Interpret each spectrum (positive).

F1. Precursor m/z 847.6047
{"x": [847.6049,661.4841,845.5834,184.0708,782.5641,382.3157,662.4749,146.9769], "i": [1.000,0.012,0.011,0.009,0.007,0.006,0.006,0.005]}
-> Ion formula probably C49H85NO8P+. What was isolated is the M+1 isotope of that ion. RT 8.0 min.

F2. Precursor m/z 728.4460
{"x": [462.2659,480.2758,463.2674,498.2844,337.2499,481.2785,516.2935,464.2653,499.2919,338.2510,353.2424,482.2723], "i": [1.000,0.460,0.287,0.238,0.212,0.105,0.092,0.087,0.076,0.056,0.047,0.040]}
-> Candidate ion formulas, none certain: C38H67NO10P+ (score 0.25, explains 98%). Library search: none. RT 4.1 min.

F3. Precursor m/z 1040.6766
{"x": [536.5021,264.2663,518.4896,537.5056,265.2676,519.4981,506.4912,252.2666,507.4919,282.2762,520.5116,538.5067,860.6102,272.2417,536.3544,520.4832,699.5662,698.5776,1022.6533,253.2712], "i": [1.000,0.841,0.589,0.407,0.254,0.244,0.218,0.134,0.132,0.090,0.074,0.071,0.071,0.066,0.065,0.064,0.055,0.049,0.044,0.043], "ion": ["","C18H34N+","C34H64NO2+","","","","C33H64NO2+","C17H34N+","C37H63+","C18H36NO+","","","C46H86NO13+","","","","C41H79O8+","","C52H96NO18+",""]}
-> Ion formula probably C52H98NO19+. RT 8.0 min.

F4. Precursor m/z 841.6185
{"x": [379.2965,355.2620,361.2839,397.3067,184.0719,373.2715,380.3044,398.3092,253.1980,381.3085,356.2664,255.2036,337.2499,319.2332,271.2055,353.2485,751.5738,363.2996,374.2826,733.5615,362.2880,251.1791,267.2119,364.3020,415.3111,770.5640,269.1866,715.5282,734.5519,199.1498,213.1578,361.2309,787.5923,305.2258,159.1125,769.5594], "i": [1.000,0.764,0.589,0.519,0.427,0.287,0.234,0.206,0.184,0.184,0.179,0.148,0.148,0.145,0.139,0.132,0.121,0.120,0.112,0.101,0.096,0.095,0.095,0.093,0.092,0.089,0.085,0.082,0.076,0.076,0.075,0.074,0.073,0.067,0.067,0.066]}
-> No confident formula. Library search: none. RT 6.9 min.

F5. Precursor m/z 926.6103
{"x": [518.3213,459.2464,519.3224,184.0721,104.1053,496.3358,462.2682,460.2504,522.3463,518.2204,520.3211,519.2415], "i": [1.000,0.344,0.227,0.163,0.161,0.093,0.082,0.082,0.079,0.064,0.050,0.044], "ion": ["C26H49NO7P+","","","C5H15NO4P+","C5H14NO+","","C22H40NO9+","","","","",""]}
-> Ion formula probably C50H89NO12P+. RT 5.9 min.

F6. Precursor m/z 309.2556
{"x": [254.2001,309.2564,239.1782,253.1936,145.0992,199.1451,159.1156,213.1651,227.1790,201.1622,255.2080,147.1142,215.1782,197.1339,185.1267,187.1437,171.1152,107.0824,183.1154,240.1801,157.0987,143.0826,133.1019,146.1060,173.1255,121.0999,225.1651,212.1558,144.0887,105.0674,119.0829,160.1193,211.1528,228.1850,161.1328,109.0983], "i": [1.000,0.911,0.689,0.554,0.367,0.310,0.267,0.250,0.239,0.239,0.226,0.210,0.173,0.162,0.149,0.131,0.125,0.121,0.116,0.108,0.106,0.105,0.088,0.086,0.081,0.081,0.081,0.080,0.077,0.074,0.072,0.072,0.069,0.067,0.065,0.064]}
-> Losses from the precursor: C4H8 to 253.1936. Candidate ion formulas, none certain: C23H33+ (score 0.71, explains 72%). If C23H33+: assigned ions: 255.2080 C19H27+, 253.1936 C19H25+, 239.1782 C18H23+, 227.1790 C17H23+, 215.1782 C16H23+, 201.1622 C15H21+, 199.1451 C15H19+, 183.1154 C14H15+, 171.1152 C13H15+, 161.1328 C12H17+, 159.1156 C12H15+, 157.0987 C12H13+, 145.0992 C11H13+, 133.1019 C10H13+, 121.0999 C9H13+. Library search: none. RT 5.9 min.

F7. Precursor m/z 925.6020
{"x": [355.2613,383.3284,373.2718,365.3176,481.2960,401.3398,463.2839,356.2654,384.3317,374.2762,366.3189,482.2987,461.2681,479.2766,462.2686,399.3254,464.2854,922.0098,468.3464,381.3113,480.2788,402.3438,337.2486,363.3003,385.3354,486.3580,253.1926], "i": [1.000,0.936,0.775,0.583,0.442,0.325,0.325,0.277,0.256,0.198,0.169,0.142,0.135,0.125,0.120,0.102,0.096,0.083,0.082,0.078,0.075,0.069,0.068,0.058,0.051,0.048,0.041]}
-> Likely the lipid LPC O-14:1 (C22H46NO6P, [2M+Na]+). This ion alone may not settle the call. RT 5.2 min.

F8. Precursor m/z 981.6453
{"x": [504.3137,522.3236,505.3160,540.3345,523.3297,558.3438,502.2985,580.3248,520.3063,541.3400,506.3113,575.3698,524.3232,559.3470,578.3165,562.3190,503.3021,538.3193,556.3289,371.2549,379.2998,521.3134,542.3120], "i": [1.000,0.854,0.385,0.345,0.258,0.198,0.163,0.146,0.099,0.096,0.089,0.083,0.082,0.075,0.072,0.065,0.059,0.052,0.049,0.048,0.046,0.042,0.040], "ion": ["","","","C25H50NO11+","","","","","","","","","","","","","","","","","","",""]}
-> Ion formula probably C54H90N2NaO12+. A better scan would help confirm this. RT 4.8 min.

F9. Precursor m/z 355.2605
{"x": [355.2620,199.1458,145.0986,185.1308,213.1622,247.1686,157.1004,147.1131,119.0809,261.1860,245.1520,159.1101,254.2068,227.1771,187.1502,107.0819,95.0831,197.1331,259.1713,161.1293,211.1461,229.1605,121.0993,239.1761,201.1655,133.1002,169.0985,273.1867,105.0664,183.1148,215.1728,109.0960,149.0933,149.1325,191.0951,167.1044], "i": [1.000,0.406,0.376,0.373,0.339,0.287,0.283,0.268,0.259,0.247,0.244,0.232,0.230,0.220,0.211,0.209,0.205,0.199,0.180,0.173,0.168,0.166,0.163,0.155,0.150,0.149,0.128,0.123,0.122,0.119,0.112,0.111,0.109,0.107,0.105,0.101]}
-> C24H35O2+; most likely C24H38O4 as [M+H-2H2O]+. No structure assigned. RT 6.0 min.

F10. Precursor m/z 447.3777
{"x": [165.0886,166.0925,121.1026,184.0709,149.0181,445.2284,353.2476,233.0676,137.0983,445.3351,95.0854,150.1064,212.1593], "i": [1.000,0.110,0.104,0.083,0.076,0.075,0.065,0.064,0.062,0.057,0.055,0.049,0.049], "ion": ["C10H13O2+","","","","","","","","","","C7H11+","",""]}
-> C29H51O3+; most likely C29H50O3 as [M+H]+. No structure assigned. Likely class: Prenol lipids. A better scan would help confirm this. RT 6.8 min.
Structure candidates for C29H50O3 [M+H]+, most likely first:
13-hydroxy-alpha-tocopherol, Cc1c(C)c2c(c(C)c1O)CCC(C)(CCCC(C)CCCC(C)CCCC(C)CO)O2: 19%
Cc1c(C)c2c(c(C)c1O)CCC(C)(CCCC(C)CCCC(C)CCCC(C)(C)O)O2: 4%
Cc1c(C)c2c(c(C)c1O)CCC(C)(COCCC(C)CCCC(C)CCCC(C)C)O2: 4%
Tocopherylquinone, CC1=C(C)C(=O)C(CCC(C)(O)CCCC(C)CCCC(C)CCCC(C)C)=C(C)C1=O: 3%
other: 70%

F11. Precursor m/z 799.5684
{"x": [355.2609,373.2737,356.2642,374.2802,337.2495,371.2523,357.2656], "i": [1.000,0.364,0.231,0.072,0.064,0.051,0.047], "ion": ["C24H35O2+","C24H37O3+","","","C24H33O+","C24H35O3+",""]}
-> [M+H]+ of C48H78O9; a weak lead is CC(CCC(=O)OC1CCC2(C)C(C1)CC(O)C1C2CC(O)C2(C)C(C(C)CCC(=O)O)CCC12)C1CCC2C3C(O)CC4CC(O)CCC4(C)C3CC(O)C12C or something close to it. RT 6.3 min.
Structure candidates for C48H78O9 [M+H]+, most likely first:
CC(CCC(=O)OC1CCC2(C)C(C1)CC(O)C1C2CC(O)C2(C)C(C(C)CCC(=O)O)CCC12)C1CCC2C3C(O)CC4CC(O)CCC4(C)C3CC(O)C12C: 21%
CC(CCC(=O)OC(=O)CCC(C)C1CCC2C3C(O)CC4CC(O)CCC4(C)C3CC(O)C12C)C1CCC2C3C(O)CC4CC(O)CCC4(C)C3CC(O)C12C: 21%
other: 58%

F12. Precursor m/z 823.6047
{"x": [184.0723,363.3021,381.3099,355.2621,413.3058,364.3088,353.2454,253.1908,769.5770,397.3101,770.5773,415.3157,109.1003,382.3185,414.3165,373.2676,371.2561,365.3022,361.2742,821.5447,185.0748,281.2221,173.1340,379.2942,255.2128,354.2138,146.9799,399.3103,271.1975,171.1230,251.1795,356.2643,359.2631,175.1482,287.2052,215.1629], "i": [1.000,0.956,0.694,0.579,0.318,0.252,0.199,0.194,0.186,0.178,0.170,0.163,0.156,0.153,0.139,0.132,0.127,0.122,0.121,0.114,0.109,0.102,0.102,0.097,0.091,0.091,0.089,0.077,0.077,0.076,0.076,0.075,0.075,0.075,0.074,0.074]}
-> Ion formula probably C47H85NO8P+. RT 7.6 min.

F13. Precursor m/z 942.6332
{"x": [383.3284,481.3035,463.2895,401.3430,436.3736,454.3842,365.3198,373.2720,384.3338,441.3307,355.2604,459.3485,464.2936,482.2973,437.3849,534.3397,356.2672,465.2993,402.3448,519.2757,366.3259,494.2574,539.3066,520.2767,384.2858,477.2809,411.2888,455.3917,415.3321,429.2970,539.2729,442.3239,481.2128,459.2243,431.2810,458.2428], "i": [1.000,0.644,0.625,0.620,0.547,0.509,0.441,0.398,0.387,0.376,0.312,0.242,0.219,0.217,0.200,0.192,0.169,0.166,0.164,0.162,0.154,0.148,0.124,0.123,0.119,0.118,0.111,0.109,0.103,0.100,0.100,0.099,0.098,0.093,0.092,0.092], "ion": ["C27H43O+","C34H41O2+","C23H43O9+","C27H45O2+","C27H50NO3+","C27H52NO4+","C27H41+","C24H37O3+","","C29H45O3+","C24H35O2+","","","C22H44NO10+","","C30H48NO7+","","","","C25H43O11+","","C22H40NO11+","C25H47O12+","C24H42NO11+","C25H38NO2+","","","","C31H43+","C27H41O4+","","","C35H29O2+","","","C33H32NO+"]}
-> Ion formula probably C54H88NO12+. This ion alone may not settle the call. RT 5.5 min.

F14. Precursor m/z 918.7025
{"x": [415.3179,397.3074,416.3210,473.3216,398.3112,433.3285,451.3392,355.2614,337.2501,468.3650,434.3319,417.3249,452.3423], "i": [1.000,0.778,0.299,0.278,0.229,0.212,0.151,0.090,0.085,0.065,0.055,0.048,0.043], "ion": ["C27H43O3+","C27H41O2+","","","","C27H45O4+","C27H47O5+","C24H35O2+","C24H33O+","C27H50NO5+","","",""]}
-> C54H96NO10+; most likely C27H46O5 as [2M+NH4]+. No structure assigned. Likely class: Steroids and steroid derivatives. This ion alone may not settle the call. RT 6.1 min.

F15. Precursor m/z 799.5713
{"x": [355.2603,356.2641,373.2697,727.5295,337.2487,245.1529,357.2682], "i": [1.000,0.268,0.103,0.053,0.051,0.044,0.041], "ion": ["C24H35O2+","","C24H37O3+","C48H71O5+","C24H33O+","C16H21O2+",""]}
-> [M+H]+ of C48H78O9; a weak lead is CC(CCC(=O)OC1CCC2(C)C(C1)CC(O)C1C2CC(O)C2(C)C(C(C)CCC(=O)O)CCC12)C1CCC2C3C(O)CC4CC(O)CCC4(C)C3CC(O)C12C or something close to it. RT 6.9 min.
Structure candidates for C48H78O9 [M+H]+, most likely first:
CC(CCC(=O)OC1CCC2(C)C(C1)CC(O)C1C2CC(O)C2(C)C(C(C)CCC(=O)O)CCC12)C1CCC2C3C(O)CC4CC(O)CCC4(C)C3CC(O)C12C: 29%
CC(CCC(=O)OC(=O)CCC(C)C1CCC2C3C(O)CC4CC(O)CCC4(C)C3CC(O)C12C)C1CCC2C3C(O)CC4CC(O)CCC4(C)C3CC(O)C12C: 29%
other: 42%

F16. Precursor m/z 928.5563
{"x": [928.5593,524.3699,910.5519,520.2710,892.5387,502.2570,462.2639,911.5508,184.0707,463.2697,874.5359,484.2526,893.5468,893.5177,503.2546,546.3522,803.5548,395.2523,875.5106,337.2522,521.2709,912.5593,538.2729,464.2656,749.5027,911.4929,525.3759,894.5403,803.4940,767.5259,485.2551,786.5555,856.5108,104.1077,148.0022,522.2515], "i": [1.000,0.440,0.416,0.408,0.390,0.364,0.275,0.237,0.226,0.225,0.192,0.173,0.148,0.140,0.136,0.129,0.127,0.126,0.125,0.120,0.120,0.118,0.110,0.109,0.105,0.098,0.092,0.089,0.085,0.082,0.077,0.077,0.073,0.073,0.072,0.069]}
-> Losses from the precursor: H2O + NH3 to 893.5177, 2 H2O to 892.5387. By mass alone: 104.1077 C5H14NO+. Commonly read as 104.1077 (choline), though other structures fit. No confident formula. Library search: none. RT 6.4 min.

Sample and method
Source given for the study: animalia
Acquired on: maXis
Preparation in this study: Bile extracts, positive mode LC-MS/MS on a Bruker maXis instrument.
Material: bile
Method: positive mode LC-MS/MS, maXis
Study: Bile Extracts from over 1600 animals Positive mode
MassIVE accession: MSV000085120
